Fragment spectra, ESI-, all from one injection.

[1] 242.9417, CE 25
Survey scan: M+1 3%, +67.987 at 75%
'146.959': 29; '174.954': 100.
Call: Reads as inorganic or metal-containing ion. This scan alone may not settle the call. Estimated probability 0.78. RT = 6.2 min

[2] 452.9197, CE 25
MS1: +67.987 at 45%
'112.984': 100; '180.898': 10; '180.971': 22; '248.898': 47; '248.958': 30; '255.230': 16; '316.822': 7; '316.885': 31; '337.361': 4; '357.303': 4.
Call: Reads as inorganic or metal-containing ion. Estimated probability 0.80. RT = 6.2 min

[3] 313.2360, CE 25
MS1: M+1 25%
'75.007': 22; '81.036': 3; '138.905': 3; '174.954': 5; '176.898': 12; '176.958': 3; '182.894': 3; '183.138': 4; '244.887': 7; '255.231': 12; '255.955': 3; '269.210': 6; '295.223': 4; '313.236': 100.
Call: Tentative composition C18H33O4-. RT = 6.2 min

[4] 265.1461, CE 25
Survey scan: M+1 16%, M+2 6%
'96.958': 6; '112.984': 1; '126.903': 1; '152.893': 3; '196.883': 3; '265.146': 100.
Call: Reads as inorganic or metal-containing ion. Estimated probability 0.80. RT = 6.2 min

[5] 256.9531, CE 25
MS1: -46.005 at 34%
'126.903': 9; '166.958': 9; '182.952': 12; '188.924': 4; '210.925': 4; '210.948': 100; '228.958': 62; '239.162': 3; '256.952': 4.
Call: Reads as inorganic or metal-containing ion. Estimated probability 0.80. RT = 6.2 min

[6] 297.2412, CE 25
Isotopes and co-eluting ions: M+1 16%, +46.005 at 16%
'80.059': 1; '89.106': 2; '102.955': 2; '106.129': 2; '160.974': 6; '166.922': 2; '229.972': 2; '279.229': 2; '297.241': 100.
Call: Composition C18H33O3-; not identified further. This scan alone may not settle the call. RT = 6.2 min

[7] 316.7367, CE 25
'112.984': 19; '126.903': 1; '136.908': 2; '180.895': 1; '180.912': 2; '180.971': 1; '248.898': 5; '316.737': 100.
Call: Reads as inorganic or metal-containing ion. Estimated probability 0.80. RT = 6.3 min

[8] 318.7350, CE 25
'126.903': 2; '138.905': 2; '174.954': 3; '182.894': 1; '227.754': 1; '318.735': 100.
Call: Reads as inorganic or metal-containing ion. Estimated probability 0.80. RT = 6.3 min

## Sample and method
Acquired on: Thermo Q Exactive Plus Orbitrap
Preparation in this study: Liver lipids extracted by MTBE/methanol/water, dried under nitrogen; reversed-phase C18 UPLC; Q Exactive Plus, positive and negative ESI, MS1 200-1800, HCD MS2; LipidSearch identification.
Method: negative mode, reversed phase C18
Run type: pooled QC
Sample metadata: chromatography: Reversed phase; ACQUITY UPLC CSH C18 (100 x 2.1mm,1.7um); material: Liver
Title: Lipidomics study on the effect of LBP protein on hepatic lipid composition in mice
